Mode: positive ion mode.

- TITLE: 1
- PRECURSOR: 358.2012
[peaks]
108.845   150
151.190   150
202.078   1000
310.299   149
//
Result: Ion formula probably C21H28NO4+. This scan alone may not settle the call. It comes off at 2.1 min. CE 23.

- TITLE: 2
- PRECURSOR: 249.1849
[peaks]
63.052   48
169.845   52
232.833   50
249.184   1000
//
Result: The ion is C16H25O2+. This scan alone may not settle the call. The spectrum may be mixed. It comes off at 2.1 min. CE 23.

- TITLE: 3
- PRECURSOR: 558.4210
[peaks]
59.049   711 (C3H7O+)
91.959   190
117.091   1000 (C6H13O2+)
175.133   370 (C9H19O3+)
202.066   459
206.893   209
228.967   250
233.174   236 (C12H25O4+)
283.995   211
291.216   204 (C15H31O5+)
326.975   293
548.339   227
//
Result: [M+NH4]+ of C27H56O10, probably PPG (9), CC(O)COC(C)COC(C)COC(C)COC(C)COC(C)COC(C)COC(C)COC(C)CO. It comes off at 2.1 min. CE 23.
Structure candidates for C27H56O10 [M+NH4]+, most likely first: PPG (9), CC(O)COC(C)COC(C)COC(C)COC(C)COC(C)COC(C)COC(C)COC(C)CO 77%; not listed 23%

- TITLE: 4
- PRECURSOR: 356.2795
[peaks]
58.065   54 (C3H8N+)
73.047   20
91.057   9
95.127   7
123.117   10 (C9H15+)
140.143   21 (C9H18N+)
185.096   9 (C13H13O+)
228.967   12
285.010   10
286.009   15
346.688   7
356.279   1000 (C20H38NO4+ precursor)
//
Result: C20H38NO4+; most likely C20H37NO4 as [M+H]+. No structure assigned. Likely class: Fatty Acyls. It comes off at 2.1 min. CE 23.

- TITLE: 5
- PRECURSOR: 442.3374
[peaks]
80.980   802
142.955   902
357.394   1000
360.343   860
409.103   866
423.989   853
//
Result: Ion formula probably C21H48NO8+. This scan alone may not settle the call. It comes off at 2.1 min. CE 23.

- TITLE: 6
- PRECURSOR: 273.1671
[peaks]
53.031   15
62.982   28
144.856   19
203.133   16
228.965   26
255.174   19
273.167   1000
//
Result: Ion formula probably C18H23O2+. What was isolated is the M+2 isotope of that ion. It comes off at 2.1 min. CE 23.

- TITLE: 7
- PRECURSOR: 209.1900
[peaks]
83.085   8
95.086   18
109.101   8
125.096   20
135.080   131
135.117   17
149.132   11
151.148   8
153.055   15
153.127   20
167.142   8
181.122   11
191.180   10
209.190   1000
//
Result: The ion is C14H25O+. The spectrum may be mixed. It comes off at 2.1 min. CE 23.

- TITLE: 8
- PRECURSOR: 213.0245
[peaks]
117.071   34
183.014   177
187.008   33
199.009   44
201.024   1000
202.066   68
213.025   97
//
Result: Ranked ion formulas (unconfirmed): C9H10ClN2S+ (54% of fragment height); C6H13O4S2+ (72% of fragment height). If right, neutral C9H9ClN2S, [M+H]+. It comes off at 2.1 min. CE 23.

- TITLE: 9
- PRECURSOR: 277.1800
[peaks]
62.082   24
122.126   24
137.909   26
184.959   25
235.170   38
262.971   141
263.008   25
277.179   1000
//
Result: Ion formula probably C17H25O3+. This scan alone may not settle the call. The spectrum may be mixed. It comes off at 2.2 min. CE 23.

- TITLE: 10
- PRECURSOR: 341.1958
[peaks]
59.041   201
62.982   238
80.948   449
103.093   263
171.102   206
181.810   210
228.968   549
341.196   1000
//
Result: Ion formula probably C18H29O6+. Another ion of the same compound would help confirm this. Much of the strong signal is not assigned to this ion. It comes off at 2.2 min. CE 23.

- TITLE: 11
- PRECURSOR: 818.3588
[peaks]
113.060   1000 (C6H9O2+)
173.097   82 (C12H13O+)
228.963   78
421.187   71 (C22H29O8+)
729.310   184 (C38H49O14+)
787.937   57
//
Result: Ion formula probably C41H56NO16+. It comes off at 2.2 min. CE 23.

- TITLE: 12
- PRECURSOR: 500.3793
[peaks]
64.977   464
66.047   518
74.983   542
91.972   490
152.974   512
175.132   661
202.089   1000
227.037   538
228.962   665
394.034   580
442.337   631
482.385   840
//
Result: Ion formula probably C24H54NO9+. This scan alone may not settle the call. It comes off at 2.2 min. CE 23.

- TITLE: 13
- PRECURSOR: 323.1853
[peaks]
74.932   13
101.060   25 (C5H9O2+)
123.841   14
126.917   14
161.080   35 (C7H13O4+)
163.112   48 (C11H15O+)
228.962   18
237.969   14
251.770   14
267.122   45 (C14H19O5+)
323.185   1000 (C18H27O5+ precursor)
//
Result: Ion formula probably C18H27O5+. This scan alone may not settle the call. It comes off at 2.2 min. CE 23.

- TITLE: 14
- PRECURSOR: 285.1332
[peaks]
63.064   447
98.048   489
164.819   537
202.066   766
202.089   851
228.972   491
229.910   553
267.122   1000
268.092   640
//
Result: The ion is C14H21O6+. This scan alone may not settle the call. The spectrum may be mixed. It comes off at 2.2 min. CE 23.

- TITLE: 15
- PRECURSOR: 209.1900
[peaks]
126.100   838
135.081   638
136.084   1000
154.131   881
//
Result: Ion formula probably C14H25O+. This scan alone may not settle the call. Much of the strong signal is not assigned to this ion. It comes off at 2.2 min. CE 23.

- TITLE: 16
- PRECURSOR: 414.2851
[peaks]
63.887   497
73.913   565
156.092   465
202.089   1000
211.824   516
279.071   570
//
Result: Ion formula probably C22H40NO6+. Another ion of the same compound would help confirm this. Much of the strong signal is not assigned to this ion. It comes off at 2.2 min. CE 23.

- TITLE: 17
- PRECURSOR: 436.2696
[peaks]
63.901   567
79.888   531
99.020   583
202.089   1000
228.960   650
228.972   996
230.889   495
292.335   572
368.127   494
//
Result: Ion formula probably C24H38NO6+. Another ion of the same compound would help confirm this. Much of the strong signal is not assigned to this ion. It comes off at 2.2 min. CE 23.

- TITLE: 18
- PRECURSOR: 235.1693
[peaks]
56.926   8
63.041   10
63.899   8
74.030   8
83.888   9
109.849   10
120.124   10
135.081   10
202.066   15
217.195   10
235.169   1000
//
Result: The ion is C15H23O2+. This scan alone may not settle the call. It comes off at 2.2 min. CE 23.

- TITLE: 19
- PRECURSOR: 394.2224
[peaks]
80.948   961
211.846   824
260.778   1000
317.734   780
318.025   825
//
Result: Ion formula probably C21H32NO6+. Another ion of the same compound would help confirm this. Much of the strong signal is not assigned to this ion. It comes off at 2.2 min. CE 23.

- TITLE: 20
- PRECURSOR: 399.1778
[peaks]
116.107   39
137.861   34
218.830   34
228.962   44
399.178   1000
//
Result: Ion formula probably C21H28NaO6+. This scan alone may not settle the call. It comes off at 2.2 min. CE 23.

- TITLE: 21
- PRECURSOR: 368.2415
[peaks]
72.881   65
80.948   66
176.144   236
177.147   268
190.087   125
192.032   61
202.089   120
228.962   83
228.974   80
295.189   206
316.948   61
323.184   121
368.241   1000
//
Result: The ion is C23H31N2O2+. What was isolated is the M+1 isotope of that ion. It comes off at 2.2 min. CE 23.

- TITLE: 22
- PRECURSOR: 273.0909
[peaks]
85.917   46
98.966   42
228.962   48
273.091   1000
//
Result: Ion formula probably C19H13O2+. This scan alone may not settle the call. The spectrum may be mixed. It comes off at 2.2 min. CE 23.

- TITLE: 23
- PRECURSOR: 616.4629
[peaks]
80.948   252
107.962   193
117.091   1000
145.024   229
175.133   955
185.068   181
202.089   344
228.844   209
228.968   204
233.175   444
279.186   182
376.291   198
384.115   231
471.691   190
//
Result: The ion is C30H66NO11+. This scan alone may not settle the call. It comes off at 2.3 min. CE 23.

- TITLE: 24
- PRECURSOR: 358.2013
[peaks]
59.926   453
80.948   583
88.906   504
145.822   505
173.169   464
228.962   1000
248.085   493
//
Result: Ion formula probably C21H28NO4+. This scan alone may not settle the call. Much of the strong signal is not assigned to this ion. It comes off at 2.3 min. CE 23.

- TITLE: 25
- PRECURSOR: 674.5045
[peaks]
117.091   1000 (C6H13O2+)
126.970   183
175.133   559 (C9H19O3+)
200.159   163
202.089   307
228.961   270
233.175   217 (C12H25O4+)
402.402   169
461.360   183
551.327   205
//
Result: [M+NH4]+ of C33H68O12; a weak lead is PPG (11), CC(O)COC(C)COC(C)COC(C)COC(C)COC(C)COC(C)COC(C)COC(C)COC(C)COC(C)CO or something close to it. Likely class: Organooxygen compounds. This scan alone may not settle the call. It comes off at 2.3 min. CE 23.
Structure candidates for C33H68O12 [M+NH4]+, most likely first: PPG (11), CC(O)COC(C)COC(C)COC(C)COC(C)COC(C)COC(C)COC(C)COC(C)COC(C)COC(C)CO 32%; not listed 68%

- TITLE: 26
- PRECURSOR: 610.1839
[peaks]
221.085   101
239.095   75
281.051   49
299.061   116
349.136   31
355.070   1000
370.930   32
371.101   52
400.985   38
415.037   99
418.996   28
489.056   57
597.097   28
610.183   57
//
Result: Likely siloxane background ion. It comes off at 2.3 min. CE 23.

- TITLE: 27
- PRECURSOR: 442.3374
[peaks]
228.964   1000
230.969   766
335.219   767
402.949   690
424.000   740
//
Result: Ion formula probably C21H48NO8+. Another ion of the same compound would help confirm this. It comes off at 2.3 min. CE 23.

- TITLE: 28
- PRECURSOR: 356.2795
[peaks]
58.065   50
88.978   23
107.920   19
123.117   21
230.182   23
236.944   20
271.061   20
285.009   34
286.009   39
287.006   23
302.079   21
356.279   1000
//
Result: Ion formula probably C20H38NO4+. It comes off at 2.3 min. CE 23.

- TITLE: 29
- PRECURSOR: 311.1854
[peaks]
64.921   75
80.948   122
90.128   82
107.049   1000 (C7H7O+)
149.060   177 (C9H9O2+)
228.973   84
311.183   189 (C17H27O5+ precursor)
//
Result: Ion formula probably C17H27O5+. Another ion of the same compound would help confirm this. It comes off at 2.3 min. CE 23.

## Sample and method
Sample origin: Homo sapiens
Instrument: Thermo Orbitrap Exploris 240
Strain: HFF-hTERT fibroblasts
Material: cultured fibroblast cells
Treatment: mock infection
Time: 24 hours post infection
This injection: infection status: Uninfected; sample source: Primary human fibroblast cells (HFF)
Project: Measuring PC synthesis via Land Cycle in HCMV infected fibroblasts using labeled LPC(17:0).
